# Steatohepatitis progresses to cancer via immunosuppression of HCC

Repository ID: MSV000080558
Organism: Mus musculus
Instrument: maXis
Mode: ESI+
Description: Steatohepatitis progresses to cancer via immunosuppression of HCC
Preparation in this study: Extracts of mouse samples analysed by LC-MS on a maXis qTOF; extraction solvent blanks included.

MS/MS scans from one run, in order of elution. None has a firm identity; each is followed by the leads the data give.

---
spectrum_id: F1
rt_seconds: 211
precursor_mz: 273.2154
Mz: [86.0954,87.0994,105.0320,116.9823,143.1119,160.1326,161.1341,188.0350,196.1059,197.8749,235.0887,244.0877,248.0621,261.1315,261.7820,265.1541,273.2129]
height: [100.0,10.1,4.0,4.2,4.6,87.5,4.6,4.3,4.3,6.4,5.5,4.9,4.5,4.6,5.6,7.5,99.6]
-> Tentative composition C14H29N2O3+. Likely class: Carboxylic acids and derivatives. (p = 0.57).
Peak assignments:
- m/z 273.2129 C14H29N2O3+ (precursor)
- m/z 160.1326 C8H18NO2+
- m/z 105.0320 C7H5O+
- m/z 86.0954 C5H12N+

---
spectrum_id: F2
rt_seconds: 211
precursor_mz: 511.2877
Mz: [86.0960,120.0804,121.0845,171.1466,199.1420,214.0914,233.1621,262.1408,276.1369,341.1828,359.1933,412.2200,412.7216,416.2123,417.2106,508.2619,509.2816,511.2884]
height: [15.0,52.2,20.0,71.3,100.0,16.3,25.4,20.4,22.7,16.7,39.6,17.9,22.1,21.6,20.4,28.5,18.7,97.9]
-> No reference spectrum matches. No confident formula. Small ions: 120.0804 C8H10N+, 86.0960 C5H12N+. Possible markers: 120.0804 (phenylalanine immonium).

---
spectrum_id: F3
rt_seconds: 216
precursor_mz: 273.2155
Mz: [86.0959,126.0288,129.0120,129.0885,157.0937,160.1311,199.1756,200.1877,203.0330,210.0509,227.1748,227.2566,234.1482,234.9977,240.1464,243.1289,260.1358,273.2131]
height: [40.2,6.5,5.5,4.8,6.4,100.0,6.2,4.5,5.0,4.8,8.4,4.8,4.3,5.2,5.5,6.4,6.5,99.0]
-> C14H29N2O3+; most likely C14H28N2O3 as [M+H]+. No structure assigned. This scan alone may not settle the call. (p = 0.84).
Peak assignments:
- m/z 273.2131 C14H29N2O3+ (precursor)
- m/z 227.1748 C12H23N2O2+ loss of C2H6O
- m/z 160.1311 C8H18NO2+
- m/z 129.0885 C7H13O2+
- m/z 86.0959 C5H12N+

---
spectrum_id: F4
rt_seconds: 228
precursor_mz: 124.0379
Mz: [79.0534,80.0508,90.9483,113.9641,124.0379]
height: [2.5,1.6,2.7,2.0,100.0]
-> Tentative composition C6H6NO2+.

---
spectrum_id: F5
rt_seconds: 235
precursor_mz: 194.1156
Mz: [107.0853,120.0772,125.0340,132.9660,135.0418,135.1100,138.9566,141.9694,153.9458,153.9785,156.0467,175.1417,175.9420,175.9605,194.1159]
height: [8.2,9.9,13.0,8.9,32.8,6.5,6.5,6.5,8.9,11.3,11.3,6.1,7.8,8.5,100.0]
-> Tentative composition C11H16NO2+. This scan alone may not settle the call.

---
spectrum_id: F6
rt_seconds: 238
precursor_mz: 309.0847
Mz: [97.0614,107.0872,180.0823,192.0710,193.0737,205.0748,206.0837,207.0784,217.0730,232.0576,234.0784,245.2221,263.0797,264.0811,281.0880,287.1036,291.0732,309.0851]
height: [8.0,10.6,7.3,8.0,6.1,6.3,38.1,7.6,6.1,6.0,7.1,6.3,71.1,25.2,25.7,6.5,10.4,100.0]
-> C17H13N2O4+; most likely C17H12N2O4 as [M+H]+. No structure assigned. (p = 0.73).
Structure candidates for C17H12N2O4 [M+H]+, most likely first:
- 0.47 Flazin, O=C(O)c1cc2c([nH]c3ccccc32)c(-c2ccc(CO)o2)n1
- 0.53 something else
Peak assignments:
- m/z 309.0851 C17H13N2O4+ (precursor)
- m/z 291.0732 C17H11N2O3+ loss of H2O
- m/z 281.0880 C16H13N2O3+ loss of CO
- m/z 263.0797 C16H11N2O2+ loss of CH2O2
- m/z 232.0576 C12H10NO4+ loss of C5H3N
- m/z 217.0730 C15H9N2+ loss of C2H4O4
- m/z 207.0784 C15H11O+
- m/z 205.0748 C14H9N2+
- m/z 193.0737 C13H9N2+

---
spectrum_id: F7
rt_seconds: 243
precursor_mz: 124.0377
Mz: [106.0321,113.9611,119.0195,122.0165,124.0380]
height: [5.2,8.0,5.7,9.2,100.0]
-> Tentative composition C6H6NO2+.

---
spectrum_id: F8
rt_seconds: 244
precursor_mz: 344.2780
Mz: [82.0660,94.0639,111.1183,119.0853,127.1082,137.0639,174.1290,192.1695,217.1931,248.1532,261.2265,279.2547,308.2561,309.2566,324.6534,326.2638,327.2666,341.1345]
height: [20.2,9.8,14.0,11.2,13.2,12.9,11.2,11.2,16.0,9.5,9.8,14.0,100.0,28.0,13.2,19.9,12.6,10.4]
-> Tentative composition C19H38NO4+. (p = 0.83).
Peak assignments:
- m/z 326.2638 C19H36NO3+ loss of H2O
- m/z 308.2561 C19H34NO2+ loss of 2 H2O
- m/z 217.1931 C16H25+
- m/z 119.0853 C9H11+
- m/z 94.0639 C6H8N+
- m/z 82.0660 C5H8N+

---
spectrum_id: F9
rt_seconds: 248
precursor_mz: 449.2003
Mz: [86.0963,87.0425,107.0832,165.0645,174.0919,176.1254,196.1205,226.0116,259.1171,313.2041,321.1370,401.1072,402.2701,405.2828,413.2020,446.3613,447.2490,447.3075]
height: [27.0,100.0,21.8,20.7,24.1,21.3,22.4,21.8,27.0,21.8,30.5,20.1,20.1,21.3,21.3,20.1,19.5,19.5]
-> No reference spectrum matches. No confident formula. Small ions: 87.0425 C4H7O2+, 86.0963 C5H12N+. Possible markers: 86.0963 (leucine or isoleucine immonium).

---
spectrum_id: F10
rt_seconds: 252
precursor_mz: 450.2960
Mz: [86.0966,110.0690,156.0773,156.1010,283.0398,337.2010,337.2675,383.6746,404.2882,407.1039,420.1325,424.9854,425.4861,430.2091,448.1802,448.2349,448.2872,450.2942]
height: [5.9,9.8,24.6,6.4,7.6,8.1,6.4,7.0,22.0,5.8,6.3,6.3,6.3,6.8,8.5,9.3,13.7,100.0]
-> Tentative composition C24H40N3O5+. This scan alone may not settle the call.

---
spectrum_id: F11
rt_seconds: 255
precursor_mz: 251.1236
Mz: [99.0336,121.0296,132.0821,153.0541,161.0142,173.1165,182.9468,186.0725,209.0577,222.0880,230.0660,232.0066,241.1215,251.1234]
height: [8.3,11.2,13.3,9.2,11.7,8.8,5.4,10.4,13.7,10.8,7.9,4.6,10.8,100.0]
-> Tentative composition C12H20NaO4+. This scan alone may not settle the call.

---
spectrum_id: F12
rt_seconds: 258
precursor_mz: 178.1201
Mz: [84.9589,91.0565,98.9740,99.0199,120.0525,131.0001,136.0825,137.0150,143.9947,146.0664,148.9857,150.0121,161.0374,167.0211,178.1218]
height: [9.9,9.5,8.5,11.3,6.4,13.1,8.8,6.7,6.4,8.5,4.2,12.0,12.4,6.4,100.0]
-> Tentative composition C11H16NO+. This scan alone may not settle the call.

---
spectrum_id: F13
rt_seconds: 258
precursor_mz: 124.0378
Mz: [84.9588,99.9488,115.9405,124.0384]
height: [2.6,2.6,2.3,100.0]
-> Tentative composition C6H6NO2+.

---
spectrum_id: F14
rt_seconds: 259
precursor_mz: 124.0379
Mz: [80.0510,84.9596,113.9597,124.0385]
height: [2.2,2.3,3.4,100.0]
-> Tentative composition C6H6NO2+. This scan alone may not settle the call.

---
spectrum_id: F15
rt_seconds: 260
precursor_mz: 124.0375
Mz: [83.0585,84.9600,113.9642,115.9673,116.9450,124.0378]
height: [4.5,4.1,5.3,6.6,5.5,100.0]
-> Tentative composition C6H6NO2+. This scan alone may not settle the call.

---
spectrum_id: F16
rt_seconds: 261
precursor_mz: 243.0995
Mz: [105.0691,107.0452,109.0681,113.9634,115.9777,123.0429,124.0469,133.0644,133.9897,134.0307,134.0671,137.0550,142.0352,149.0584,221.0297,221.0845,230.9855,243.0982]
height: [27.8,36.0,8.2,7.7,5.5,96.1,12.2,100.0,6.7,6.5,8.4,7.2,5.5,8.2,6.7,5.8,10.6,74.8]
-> C15H15O3+; most likely C15H14O3 as [M+H]+. No structure assigned. This scan alone may not settle the call. (p = 0.79).
Structure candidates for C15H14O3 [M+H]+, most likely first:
- 0.19 Equol, Oc1ccc(C2COc3cc(O)ccc3C2)cc1
- 0.03 2-(2-hydroxyphenyl)-3,4-dihydro-2H-chromen-7-ol, Oc1ccc2c(c1)OC(c1ccccc1O)CC2
- 0.78 something else
Peak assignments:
- m/z 243.0982 C15H15O3+ (precursor)
- m/z 149.0584 C9H9O2+ loss of C6H6O
- m/z 133.0644 C9H9O+
- m/z 123.0429 C7H7O2+
- m/z 105.0691 C8H9+

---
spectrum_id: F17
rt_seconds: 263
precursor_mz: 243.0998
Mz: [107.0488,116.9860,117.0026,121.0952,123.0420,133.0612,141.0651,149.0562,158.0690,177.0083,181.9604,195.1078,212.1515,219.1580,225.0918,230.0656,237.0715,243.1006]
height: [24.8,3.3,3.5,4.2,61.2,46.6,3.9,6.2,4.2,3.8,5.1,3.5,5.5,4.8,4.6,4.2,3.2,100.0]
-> C15H15O3+; most likely C15H14O3 as [M+H]+. No structure assigned. This scan alone may not settle the call. (p = 0.79).
Structure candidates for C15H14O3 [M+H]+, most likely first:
- 0.19 Equol, Oc1ccc(C2COc3cc(O)ccc3C2)cc1
- 0.03 2-(2-hydroxyphenyl)-3,4-dihydro-2H-chromen-7-ol, Oc1ccc2c(c1)OC(c1ccccc1O)CC2
- 0.78 something else
Peak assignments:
- m/z 243.1006 C15H15O3+ (precursor)
- m/z 225.0918 C15H13O2+ loss of H2O
- m/z 123.0420 C7H7O2+
- m/z 107.0488 C7H7O+

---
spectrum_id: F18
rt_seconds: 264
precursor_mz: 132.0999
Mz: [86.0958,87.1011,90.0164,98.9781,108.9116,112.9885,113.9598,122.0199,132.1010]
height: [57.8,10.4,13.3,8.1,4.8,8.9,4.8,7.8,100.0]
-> C6H14NO2+; most likely C6H13NO2 as [M+H]+. No structure assigned. Likely class: Carboxylic acids and derivatives. (p = 0.88).
Structure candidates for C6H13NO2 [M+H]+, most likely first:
- 0.35 Leucine, CC(C)CC(N)C(=O)O
- 0.03 Isoleucine, CCC(C)C(N)C(=O)O
- 0.62 something else
Peak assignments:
- m/z 132.1010 C6H14NO2+ (precursor)
- m/z 86.0958 C5H12N+ loss of CH2O2

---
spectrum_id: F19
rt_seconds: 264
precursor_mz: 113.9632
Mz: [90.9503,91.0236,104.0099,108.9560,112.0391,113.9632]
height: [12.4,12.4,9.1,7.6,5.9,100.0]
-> Likely inorganic or metal-containing ion. This scan alone may not settle the call. (p = 0.68)

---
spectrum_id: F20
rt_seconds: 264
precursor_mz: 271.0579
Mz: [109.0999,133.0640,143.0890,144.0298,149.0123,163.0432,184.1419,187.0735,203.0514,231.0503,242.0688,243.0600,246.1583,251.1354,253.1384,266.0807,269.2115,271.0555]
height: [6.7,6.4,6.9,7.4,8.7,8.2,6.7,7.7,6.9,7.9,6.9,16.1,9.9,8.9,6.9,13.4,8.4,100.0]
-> Tentative composition C15H11O5+. This scan alone may not settle the call.

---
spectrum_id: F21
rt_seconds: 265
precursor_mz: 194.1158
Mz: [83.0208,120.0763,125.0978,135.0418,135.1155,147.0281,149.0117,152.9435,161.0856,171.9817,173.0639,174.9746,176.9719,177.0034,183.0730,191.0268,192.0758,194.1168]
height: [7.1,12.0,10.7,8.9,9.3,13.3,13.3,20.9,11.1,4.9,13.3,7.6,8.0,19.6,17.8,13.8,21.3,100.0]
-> Tentative composition C11H16NO2+. This scan alone may not settle the call. Some main peaks are unassigned, so the spectrum may be mixed.

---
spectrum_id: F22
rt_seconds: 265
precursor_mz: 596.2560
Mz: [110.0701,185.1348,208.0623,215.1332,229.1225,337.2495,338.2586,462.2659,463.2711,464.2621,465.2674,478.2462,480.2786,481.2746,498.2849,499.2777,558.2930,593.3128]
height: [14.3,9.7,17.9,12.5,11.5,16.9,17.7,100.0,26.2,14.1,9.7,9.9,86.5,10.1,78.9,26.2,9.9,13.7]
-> Tentative composition C26H46NO10S2+. Likely class: Steroids and steroid derivatives. (p = 0.58).
Structure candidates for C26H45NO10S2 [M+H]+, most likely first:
- 0.20 3-Sulfocholyltaurine, CC(CCC(=O)NCCS(=O)(=O)O)C1CCC2C3C(O)CC4CC(OS(=O)(=O)O)CCC4(C)C3CC(O)C12C
- 0.80 something else
Peak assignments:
- m/z 498.2849 C26H44NO6S+ loss of H2O4S
- m/z 478.2462 C22H40NO8S+
- m/z 337.2495 C24H33O+
- m/z 208.0623 C7H14NO4S+
- m/z 185.1348 C11H21S+

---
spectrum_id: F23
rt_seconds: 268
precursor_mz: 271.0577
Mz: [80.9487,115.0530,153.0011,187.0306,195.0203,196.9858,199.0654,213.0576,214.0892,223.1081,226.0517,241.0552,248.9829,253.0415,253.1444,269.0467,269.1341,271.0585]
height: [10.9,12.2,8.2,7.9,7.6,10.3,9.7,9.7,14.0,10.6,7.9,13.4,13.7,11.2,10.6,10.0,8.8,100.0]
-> Tentative composition C15H11O5+. This scan alone may not settle the call.

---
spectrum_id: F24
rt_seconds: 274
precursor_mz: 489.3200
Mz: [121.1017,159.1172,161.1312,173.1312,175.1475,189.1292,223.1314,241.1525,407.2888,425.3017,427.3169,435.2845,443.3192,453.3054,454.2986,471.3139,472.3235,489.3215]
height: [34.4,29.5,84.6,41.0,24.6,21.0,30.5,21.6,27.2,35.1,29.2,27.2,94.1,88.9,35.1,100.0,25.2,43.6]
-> Tentative composition C29H45O6+.

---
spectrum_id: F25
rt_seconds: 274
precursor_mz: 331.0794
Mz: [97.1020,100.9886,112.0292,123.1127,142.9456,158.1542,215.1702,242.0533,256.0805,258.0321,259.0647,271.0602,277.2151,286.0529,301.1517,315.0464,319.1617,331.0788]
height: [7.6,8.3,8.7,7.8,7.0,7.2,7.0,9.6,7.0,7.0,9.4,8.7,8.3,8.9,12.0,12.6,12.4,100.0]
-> Tentative composition C17H15O7+.
